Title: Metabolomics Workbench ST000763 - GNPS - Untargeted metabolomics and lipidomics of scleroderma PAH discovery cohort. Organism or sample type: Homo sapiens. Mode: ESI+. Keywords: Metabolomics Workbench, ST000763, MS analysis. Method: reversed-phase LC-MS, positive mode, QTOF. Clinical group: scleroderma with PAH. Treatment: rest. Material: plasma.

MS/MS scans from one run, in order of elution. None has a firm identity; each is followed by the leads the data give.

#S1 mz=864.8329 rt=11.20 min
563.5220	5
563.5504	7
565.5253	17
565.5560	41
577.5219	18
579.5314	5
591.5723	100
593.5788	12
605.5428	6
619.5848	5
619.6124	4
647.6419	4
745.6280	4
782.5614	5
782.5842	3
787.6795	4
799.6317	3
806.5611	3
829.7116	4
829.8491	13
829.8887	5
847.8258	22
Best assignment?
Tentative composition C55H110NO5+.
Peak formulas, by exact mass: 591.5723 C39H75O3+ | 565.5560 C37H73O3+

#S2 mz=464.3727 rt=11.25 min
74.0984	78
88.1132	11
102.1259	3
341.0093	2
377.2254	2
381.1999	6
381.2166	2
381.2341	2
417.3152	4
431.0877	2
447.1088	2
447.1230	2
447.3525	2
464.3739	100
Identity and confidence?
Ion formula C28H50NO4+; adduct and structure open. A better scan would help confirm this.

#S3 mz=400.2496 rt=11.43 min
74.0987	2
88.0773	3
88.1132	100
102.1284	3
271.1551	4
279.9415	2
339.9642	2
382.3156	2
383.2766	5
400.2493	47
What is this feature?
Candidate ion formulas, none certain: C24H34NO4+, score 0.38. Fragments with one fitting formula: 88.1132 C5H14N+.

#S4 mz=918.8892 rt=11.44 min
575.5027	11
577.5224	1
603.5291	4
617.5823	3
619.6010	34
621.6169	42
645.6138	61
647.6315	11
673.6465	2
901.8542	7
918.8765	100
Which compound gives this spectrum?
Ion formula C59H116NO5+; adduct and structure open. Likely class: Glycerolipids.
Peak formulas, by exact mass: 918.8765 C59H116NO5+ (precursor) | 647.6315 C43H83O3+ | 621.6169 C41H81O3+ | 619.6010 C41H79O3+

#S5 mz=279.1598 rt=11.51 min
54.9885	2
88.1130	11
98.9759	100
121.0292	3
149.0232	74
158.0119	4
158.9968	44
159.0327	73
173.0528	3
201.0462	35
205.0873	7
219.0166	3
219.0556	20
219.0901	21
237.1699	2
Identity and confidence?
Reads as calcium adduct ion (CaC10H27N2O4+).

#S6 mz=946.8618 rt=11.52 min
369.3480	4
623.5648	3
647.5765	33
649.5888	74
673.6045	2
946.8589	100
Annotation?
Tentative composition C63H112NO4+.

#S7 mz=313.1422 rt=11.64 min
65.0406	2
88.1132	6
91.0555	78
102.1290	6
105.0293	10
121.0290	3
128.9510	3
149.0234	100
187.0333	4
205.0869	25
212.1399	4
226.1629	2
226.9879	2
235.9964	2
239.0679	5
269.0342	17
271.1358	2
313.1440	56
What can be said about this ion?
Fragments with one fitting formula: 102.1290 C6H16N+, 91.0555 C7H7+, 88.1132 C5H14N+. Often a marker: 91.0555 (benzyl or tropylium); isomers are possible.

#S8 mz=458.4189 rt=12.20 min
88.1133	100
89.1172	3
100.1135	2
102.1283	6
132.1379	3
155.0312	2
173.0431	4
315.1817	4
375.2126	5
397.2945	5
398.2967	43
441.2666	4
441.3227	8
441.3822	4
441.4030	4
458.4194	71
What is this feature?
Fragments with one fitting formula: 102.1283 C6H16N+, 88.1133 C5H14N+.

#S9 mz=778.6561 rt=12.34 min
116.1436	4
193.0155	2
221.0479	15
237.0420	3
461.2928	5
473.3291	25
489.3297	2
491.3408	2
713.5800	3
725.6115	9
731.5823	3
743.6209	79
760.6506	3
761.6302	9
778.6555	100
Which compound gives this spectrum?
Neutral losses: NH3 to 761.6302, H2O + NH3 to 743.6209. Fragments with one fitting formula: 116.1436 C7H18N+.

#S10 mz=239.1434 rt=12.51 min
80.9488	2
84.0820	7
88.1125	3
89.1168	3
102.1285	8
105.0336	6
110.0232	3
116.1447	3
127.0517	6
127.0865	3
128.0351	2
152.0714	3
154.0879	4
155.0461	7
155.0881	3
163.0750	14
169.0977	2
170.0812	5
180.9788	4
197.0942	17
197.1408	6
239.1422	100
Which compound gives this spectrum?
Fragments with one fitting formula: 116.1447 C7H18N+, 102.1285 C6H16N+, 88.1125 C5H14N+.

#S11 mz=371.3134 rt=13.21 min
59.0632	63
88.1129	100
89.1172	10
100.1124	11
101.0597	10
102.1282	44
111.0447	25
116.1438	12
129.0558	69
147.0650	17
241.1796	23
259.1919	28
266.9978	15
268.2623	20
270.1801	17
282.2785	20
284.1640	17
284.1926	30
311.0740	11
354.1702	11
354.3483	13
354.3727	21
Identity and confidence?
Fragments with one fitting formula: 129.0558 C6H9O3+, 116.1438 C7H18N+, 111.0447 C6H7O2+, 102.1282 C6H16N+, 100.1124 C6H14N+, 88.1129 C5H14N+.

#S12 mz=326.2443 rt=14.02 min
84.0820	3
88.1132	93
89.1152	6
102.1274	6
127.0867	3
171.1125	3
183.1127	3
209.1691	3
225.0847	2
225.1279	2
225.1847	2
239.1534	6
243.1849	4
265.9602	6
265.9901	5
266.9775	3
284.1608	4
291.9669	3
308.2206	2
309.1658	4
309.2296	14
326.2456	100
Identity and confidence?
Candidate ion formulas, none certain: C17H32N3O3+, score 0.16; C15H37NO4P+, score 0.09. Fragments with one fitting formula: 102.1274 C6H16N+, 88.1132 C5H14N+.

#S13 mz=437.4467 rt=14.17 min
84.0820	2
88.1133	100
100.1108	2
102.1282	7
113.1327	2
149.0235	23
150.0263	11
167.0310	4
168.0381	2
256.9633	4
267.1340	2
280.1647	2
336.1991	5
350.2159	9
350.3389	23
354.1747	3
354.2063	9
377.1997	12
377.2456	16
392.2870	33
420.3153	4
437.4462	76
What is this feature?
Fragments with one fitting formula: 102.1282 C6H16N+, 88.1133 C5H14N+.

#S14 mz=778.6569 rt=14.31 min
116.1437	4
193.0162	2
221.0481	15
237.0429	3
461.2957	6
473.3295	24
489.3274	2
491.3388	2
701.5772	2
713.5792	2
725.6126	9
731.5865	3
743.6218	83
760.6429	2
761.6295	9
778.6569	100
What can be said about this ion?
Neutral losses: NH3 to 761.6295, H2O + NH3 to 743.6218.

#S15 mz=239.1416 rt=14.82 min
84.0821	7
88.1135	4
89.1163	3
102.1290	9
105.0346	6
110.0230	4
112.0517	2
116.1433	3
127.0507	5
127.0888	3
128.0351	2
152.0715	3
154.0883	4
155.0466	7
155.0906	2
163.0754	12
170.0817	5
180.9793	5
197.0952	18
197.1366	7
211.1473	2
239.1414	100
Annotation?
Neutral losses: CO to 211.1473, C3H6 to 197.0952. Fragments with one fitting formula: 152.0715 C8H10NO2+, 128.0351 C5H6NO3+, 116.1433 C7H18N+, 102.1290 C6H16N+.

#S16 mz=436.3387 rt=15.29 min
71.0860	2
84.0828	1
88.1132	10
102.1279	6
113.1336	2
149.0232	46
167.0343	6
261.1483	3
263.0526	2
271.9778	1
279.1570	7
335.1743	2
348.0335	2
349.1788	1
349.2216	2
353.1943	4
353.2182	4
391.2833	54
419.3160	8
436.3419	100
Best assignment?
Likely formula C26H42O4 ([M+NH4]+, ion C26H46NO4+). Likely class: Benzene and substituted derivatives. A better scan would help confirm this.
Peak formulas, by exact mass: 436.3419 C26H46NO4+ (precursor) | 419.3160 C26H43O4+ loss of NH3 | 391.2833 C24H39O4+ loss of C2H7N | 167.0343 C8H7O4+ | 149.0232 C8H5O3+

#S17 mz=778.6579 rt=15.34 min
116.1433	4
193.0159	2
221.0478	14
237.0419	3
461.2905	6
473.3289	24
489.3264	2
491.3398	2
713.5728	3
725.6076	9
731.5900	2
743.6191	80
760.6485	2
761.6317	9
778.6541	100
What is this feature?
Neutral losses: NH3 to 761.6317, H2O + NH3 to 743.6191. Fragments with one fitting formula: 116.1433 C7H18N+.

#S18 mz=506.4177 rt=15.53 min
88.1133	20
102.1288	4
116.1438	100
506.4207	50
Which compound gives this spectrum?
Candidate ion formulas, none certain: C31H56NO4+, score 0.42. Fragments with one fitting formula: 116.1438 C7H18N+, 88.1133 C5H14N+.

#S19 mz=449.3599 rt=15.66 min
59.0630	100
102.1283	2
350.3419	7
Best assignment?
Tentative composition C26H50NaO4+. This ion alone may not settle the call.

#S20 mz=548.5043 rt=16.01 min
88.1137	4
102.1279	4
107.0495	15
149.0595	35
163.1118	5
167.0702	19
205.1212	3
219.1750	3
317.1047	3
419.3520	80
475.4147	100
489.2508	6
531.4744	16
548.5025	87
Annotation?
[M+NH4]+ of C35H62O3; probably Irganox 1076, CCCCCCCCCCCCCCCCCCOC(=O)CCc1cc(C(C)(C)C)c(O)c(C(C)(C)C)c1 or a near isomer. Likely class: Fatty Acyls.
Chance of each structure for C35H62O3 [M+NH4]+: Irganox 1076, CCCCCCCCCCCCCCCCCCOC(=O)CCc1cc(C(C)(C)C)c(O)c(C(C)(C)C)c1: 45% | octadecyl 3-(2,3-ditert-butyl-4-hydroxyphenyl)propanoate, CCCCCCCCCCCCCCCCCCOC(=O)CCc1ccc(O)c(C(C)(C)C)c1C(C)(C)C: 3% | other: 52%
Peak formulas, by exact mass: 548.5025 C35H66NO3+ (precursor) | 475.4147 C31H55O3+ loss of C4H11N | 419.3520 C27H47O3+ | 167.0702 C9H11O3+ | 163.1118 C11H15O+ | 149.0595 C9H9O2+ | 107.0495 C7H7O+

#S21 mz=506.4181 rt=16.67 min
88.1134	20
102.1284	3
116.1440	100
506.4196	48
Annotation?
Candidate ion formulas, none certain: C31H56NO4+, score 0.33. Fragments with one fitting formula: 116.1440 C7H18N+, 88.1134 C5H14N+.

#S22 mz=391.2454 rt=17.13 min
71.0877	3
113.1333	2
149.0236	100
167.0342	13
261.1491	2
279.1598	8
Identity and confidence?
Candidate ion formulas, none certain: C23H35O5+, score 0.24.
